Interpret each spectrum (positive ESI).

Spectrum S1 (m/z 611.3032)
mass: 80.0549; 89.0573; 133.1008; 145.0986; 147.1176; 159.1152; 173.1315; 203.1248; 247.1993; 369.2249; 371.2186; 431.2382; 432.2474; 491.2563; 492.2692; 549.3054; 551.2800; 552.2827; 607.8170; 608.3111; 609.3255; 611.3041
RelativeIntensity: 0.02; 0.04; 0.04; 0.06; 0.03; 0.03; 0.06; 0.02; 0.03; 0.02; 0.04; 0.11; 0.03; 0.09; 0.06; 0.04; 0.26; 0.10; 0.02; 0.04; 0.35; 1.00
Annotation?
Best ion formula, uncertain: C29H48NaO12+. This scan alone may not settle the call. Estimated probability 0.81. It comes off at 6.0 min.
Peak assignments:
133.1008: C10H13+
173.1315: C13H17+
371.2186: C21H32NaO4+
431.2382: C23H36NaO6+
549.3054: C28H46NaO9+
551.2800: C27H44NaO10+
611.3041: precursor

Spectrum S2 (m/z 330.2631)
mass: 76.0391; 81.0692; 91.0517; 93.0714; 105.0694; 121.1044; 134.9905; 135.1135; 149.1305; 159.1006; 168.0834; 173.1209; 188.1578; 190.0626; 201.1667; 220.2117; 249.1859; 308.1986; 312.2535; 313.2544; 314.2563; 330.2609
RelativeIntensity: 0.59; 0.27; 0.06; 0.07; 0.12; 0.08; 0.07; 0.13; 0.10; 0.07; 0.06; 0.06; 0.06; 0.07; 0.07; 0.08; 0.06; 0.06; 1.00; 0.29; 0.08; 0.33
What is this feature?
Tentatively 3-hydroxyhexadecanoyl glycine, CCCCCCCCCCCCCC(O)CC(=O)NCC(=O)O or a related isomer (C18H35NO4, [M+H]+). Estimated probability 0.58. It comes off at 6.1 min.
Ranked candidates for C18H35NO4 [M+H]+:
3-hydroxyhexadecanoyl glycine, CCCCCCCCCCCCCC(O)CC(=O)NCC(=O)O (0.32)
not listed (0.68)
Peak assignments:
76.0391: C2H6NO2+
81.0692: C6H9+
105.0694: C8H9+
159.1006: C8H15O3+
249.1859: C16H25O2+
312.2535: C18H34NO3+
330.2609: precursor

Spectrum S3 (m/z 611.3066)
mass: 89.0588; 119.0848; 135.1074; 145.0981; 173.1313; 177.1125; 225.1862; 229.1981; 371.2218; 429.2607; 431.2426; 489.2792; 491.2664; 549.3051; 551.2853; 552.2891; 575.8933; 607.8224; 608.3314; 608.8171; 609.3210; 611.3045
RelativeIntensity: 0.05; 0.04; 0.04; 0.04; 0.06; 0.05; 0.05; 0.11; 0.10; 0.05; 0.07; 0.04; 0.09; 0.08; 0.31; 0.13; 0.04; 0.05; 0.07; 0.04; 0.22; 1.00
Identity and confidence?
Best ion formula, uncertain: C29H48NaO12+. This scan alone may not settle the call. It comes off at 6.0 min.

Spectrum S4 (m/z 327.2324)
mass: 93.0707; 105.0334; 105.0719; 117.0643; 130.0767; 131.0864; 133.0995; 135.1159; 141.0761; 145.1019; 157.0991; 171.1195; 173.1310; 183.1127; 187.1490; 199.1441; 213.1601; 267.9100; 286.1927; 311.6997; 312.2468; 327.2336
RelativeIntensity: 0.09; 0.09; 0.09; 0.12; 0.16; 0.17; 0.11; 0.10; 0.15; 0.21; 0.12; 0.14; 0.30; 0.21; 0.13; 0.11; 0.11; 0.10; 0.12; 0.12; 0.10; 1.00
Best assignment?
Best ion formula, uncertain: C22H31O2+. It comes off at 6.1 min.

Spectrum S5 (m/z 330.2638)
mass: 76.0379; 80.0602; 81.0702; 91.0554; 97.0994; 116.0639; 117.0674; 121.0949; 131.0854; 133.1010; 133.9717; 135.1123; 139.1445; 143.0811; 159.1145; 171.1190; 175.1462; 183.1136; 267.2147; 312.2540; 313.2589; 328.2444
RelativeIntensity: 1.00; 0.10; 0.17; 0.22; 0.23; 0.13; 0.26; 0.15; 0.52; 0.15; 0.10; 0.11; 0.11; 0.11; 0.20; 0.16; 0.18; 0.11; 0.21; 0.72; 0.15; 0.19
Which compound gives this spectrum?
Ion formula C18H36NO4+; adduct and structure open. It comes off at 6.1 min.

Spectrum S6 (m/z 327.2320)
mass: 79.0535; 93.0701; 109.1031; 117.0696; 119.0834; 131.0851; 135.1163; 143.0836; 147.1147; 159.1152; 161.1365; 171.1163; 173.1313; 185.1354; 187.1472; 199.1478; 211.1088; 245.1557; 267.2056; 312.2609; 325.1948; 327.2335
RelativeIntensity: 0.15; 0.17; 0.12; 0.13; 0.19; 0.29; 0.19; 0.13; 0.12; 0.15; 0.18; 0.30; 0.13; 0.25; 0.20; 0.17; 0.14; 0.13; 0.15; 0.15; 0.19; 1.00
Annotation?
Ion formula C22H31O2+; adduct and structure open. It comes off at 6.0 min.

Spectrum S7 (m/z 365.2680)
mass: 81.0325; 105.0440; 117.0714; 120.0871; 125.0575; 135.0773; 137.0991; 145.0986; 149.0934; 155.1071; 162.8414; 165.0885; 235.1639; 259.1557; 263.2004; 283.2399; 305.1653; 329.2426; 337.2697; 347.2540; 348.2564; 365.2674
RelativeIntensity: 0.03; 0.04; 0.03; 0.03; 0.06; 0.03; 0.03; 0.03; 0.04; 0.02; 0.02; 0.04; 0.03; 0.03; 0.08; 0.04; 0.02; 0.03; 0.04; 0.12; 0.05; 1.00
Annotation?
Best ion formula, uncertain: C22H37O4+. It comes off at 6.0 min.

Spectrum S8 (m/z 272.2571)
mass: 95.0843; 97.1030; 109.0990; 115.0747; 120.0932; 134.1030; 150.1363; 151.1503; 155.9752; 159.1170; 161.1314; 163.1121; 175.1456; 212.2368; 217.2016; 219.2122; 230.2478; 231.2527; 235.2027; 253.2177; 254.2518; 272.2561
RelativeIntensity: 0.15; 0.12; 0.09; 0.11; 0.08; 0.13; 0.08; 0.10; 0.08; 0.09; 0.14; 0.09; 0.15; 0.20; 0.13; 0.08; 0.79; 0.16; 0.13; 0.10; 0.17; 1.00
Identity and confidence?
Best ion formula, uncertain: C16H34NO2+. It comes off at 6.0 min.

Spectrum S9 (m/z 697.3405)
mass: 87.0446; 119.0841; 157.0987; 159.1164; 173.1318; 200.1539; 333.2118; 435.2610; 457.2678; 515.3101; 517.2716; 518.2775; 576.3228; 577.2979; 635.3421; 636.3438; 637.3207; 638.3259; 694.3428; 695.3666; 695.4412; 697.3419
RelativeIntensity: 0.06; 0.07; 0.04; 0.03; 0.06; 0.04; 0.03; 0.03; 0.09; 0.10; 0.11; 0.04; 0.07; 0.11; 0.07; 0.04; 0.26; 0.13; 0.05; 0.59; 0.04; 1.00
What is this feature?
Best ion formula, uncertain: C33H54NaO14+. This scan alone may not settle the call. Estimated probability 0.76. It comes off at 6.1 min.
Peak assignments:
87.0446: C4H7O2+
159.1164: C12H15+
173.1318: C13H17+
576.3228: C30H49NaO9+•
635.3421: C32H52NaO11+
697.3419: precursor

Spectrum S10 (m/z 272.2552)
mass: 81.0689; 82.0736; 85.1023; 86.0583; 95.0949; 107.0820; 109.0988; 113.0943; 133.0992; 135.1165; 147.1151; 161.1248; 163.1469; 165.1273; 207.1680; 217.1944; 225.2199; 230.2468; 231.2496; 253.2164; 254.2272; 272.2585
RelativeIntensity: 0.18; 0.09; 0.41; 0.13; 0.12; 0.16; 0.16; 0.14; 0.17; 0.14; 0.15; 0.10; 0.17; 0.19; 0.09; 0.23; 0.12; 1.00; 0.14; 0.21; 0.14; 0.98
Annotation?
No confident match or formula. It comes off at 6.0 min.

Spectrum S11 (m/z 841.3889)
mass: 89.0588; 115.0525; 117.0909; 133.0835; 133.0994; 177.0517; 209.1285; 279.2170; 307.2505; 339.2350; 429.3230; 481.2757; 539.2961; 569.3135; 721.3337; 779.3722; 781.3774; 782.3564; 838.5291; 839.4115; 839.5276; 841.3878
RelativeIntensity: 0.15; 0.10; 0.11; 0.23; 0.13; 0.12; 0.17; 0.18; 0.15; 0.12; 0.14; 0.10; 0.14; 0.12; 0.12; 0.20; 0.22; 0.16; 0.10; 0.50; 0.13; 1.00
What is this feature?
By mass alone: 89.0588 C4H9O2+. It comes off at 6.0 min.

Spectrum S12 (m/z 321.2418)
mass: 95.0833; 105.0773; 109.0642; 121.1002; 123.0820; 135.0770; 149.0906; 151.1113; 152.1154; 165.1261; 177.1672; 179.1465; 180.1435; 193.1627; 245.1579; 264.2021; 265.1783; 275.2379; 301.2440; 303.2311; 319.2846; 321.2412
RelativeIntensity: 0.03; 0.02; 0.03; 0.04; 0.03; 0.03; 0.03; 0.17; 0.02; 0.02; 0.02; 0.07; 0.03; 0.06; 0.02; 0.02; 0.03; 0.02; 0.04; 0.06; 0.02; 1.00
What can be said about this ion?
Ion C20H33O3+, likely [M+H]+ of C20H32O3; structure open. It comes off at 6.0 min.

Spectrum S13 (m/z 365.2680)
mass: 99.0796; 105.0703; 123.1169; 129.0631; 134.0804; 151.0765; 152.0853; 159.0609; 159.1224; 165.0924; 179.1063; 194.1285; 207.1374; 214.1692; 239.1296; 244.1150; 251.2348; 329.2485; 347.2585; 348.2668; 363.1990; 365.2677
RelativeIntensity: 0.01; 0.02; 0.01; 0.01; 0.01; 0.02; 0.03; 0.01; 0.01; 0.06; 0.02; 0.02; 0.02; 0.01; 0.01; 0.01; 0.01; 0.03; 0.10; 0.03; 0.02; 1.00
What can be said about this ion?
Best ion formula, uncertain: C22H37O4+. It comes off at 6.0 min.

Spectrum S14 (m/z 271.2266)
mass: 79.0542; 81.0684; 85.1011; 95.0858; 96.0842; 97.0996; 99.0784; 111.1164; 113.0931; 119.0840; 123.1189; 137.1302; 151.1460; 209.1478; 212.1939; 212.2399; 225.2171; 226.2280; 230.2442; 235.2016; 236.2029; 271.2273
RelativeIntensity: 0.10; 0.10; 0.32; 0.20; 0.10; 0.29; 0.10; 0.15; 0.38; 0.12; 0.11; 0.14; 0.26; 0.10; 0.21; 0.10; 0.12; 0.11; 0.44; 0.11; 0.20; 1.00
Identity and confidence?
Best ion formula, uncertain: C16H31O3+. Much of the strong signal is not assigned to this ion. It comes off at 6.0 min.

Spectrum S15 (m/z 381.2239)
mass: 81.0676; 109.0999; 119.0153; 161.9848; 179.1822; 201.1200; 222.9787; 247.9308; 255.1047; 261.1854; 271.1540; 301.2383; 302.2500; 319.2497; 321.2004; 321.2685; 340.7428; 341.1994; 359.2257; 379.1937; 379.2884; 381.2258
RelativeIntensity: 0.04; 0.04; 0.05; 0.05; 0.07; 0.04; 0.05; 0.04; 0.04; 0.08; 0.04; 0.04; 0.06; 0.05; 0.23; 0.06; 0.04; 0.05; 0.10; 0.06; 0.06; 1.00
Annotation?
Best ion formula, uncertain: C19H34NaO6+. This scan alone may not settle the call. It comes off at 6.1 min.

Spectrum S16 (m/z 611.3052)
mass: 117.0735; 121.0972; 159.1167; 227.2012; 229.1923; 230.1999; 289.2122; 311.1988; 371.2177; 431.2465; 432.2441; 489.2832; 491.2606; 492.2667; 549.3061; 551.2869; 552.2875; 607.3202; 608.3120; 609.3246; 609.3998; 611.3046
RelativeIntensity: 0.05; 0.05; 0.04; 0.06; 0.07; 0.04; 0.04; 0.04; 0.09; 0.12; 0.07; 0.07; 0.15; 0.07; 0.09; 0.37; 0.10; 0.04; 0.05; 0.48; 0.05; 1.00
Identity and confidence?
Best ion formula, uncertain: C29H48NaO12+. This scan alone may not settle the call. Estimated probability 0.82. It comes off at 5.9 min.
Peak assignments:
159.1167: C12H15+
227.2012: C14H27O2+
289.2122: C17H30NaO2+
371.2177: C21H32NaO4+
431.2465: C18H39O11+
551.2869: C29H43O10+
611.3046: precursor

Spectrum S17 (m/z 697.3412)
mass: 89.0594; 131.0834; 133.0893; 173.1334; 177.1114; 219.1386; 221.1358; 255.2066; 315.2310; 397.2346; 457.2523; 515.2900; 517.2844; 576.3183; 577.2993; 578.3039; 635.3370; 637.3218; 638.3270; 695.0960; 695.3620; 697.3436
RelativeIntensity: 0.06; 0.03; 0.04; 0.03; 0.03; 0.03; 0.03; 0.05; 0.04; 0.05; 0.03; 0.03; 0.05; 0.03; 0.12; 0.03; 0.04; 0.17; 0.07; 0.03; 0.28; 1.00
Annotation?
Best ion formula, uncertain: C33H54NaO14+. This scan alone may not settle the call. Estimated probability 0.76. It comes off at 6.1 min.
Peak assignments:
89.0594: C4H9O2+
177.1114: C8H17O4+
219.1386: C14H19O2+
315.2310: C21H31O2+
397.2346: C23H34NaO4+
517.2844: C22H45O13+
635.3370: C32H52NaO11+
697.3436: precursor

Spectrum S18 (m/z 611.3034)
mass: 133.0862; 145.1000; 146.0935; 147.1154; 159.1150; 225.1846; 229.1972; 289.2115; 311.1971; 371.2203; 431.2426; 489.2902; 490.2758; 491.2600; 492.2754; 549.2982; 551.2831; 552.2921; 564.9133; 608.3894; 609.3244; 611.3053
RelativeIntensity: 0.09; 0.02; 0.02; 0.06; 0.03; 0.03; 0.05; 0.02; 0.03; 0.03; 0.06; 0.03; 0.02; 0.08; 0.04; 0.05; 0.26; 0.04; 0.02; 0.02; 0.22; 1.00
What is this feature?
Best ion formula, uncertain: C29H48NaO12+. This scan alone may not settle the call. Estimated probability 0.86. It comes off at 6.0 min.
Peak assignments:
133.0862: C6H13O3+
145.1000: C11H13+
225.1846: C14H25O2+
289.2115: C17H30NaO2+
311.1971: C19H28NaO2+
371.2203: C21H32NaO4+
489.2902: C21H45O12+
611.3053: precursor

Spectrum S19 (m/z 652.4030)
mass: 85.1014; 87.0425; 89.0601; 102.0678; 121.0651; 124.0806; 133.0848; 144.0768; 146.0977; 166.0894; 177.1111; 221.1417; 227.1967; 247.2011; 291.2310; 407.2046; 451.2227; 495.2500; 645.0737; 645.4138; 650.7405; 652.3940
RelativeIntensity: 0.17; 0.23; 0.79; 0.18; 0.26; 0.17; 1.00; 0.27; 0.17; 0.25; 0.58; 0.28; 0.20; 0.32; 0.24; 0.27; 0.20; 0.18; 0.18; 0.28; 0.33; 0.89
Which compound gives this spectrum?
By mass alone: 121.0651 C8H9O+, 89.0601 C4H9O2+, 85.1014 C6H13+. It comes off at 6.1 min.

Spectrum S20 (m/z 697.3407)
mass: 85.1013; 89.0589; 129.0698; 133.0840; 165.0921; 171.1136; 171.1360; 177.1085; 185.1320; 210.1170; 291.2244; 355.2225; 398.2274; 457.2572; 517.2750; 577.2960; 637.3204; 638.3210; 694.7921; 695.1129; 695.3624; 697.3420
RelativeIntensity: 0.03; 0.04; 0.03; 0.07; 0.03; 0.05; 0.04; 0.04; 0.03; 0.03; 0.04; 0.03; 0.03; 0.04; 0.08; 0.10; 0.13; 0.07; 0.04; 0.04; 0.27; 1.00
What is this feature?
Best ion formula, uncertain: C33H54NaO14+. This scan alone may not settle the call. It comes off at 6.1 min.

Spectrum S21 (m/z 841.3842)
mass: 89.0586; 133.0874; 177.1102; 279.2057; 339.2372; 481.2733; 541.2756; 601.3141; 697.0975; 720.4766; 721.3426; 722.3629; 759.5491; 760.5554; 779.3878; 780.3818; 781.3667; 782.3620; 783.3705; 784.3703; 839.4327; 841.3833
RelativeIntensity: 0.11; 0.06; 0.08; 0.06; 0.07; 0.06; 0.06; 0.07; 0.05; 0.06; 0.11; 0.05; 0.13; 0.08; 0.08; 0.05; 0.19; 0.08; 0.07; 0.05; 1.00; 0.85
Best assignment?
Best ion formula, uncertain: C39H62NaO18+. Another ion of the same compound would help confirm this. It comes off at 6.0 min.

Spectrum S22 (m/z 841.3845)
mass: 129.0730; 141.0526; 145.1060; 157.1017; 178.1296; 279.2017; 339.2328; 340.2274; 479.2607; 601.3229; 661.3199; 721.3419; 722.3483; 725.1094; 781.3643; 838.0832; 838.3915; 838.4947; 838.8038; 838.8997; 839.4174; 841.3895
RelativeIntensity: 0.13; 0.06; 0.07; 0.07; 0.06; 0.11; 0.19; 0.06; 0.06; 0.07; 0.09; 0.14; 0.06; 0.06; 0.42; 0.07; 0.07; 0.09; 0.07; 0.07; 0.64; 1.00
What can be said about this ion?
Precursor loses C2H4O2 to 781.3643, C6H12O6 to 661.3199. By mass alone: 157.1017 C12H13+. It comes off at 6.0 min.

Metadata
Organism: Homo sapiens
Acquired on: maXis impact HD
Preparation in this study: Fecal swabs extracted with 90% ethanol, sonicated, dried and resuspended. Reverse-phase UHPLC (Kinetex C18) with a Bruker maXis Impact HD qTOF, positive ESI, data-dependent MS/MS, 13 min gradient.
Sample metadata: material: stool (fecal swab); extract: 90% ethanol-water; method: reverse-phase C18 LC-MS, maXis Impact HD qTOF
Title: American Gut Phase 1 - Metabolomics
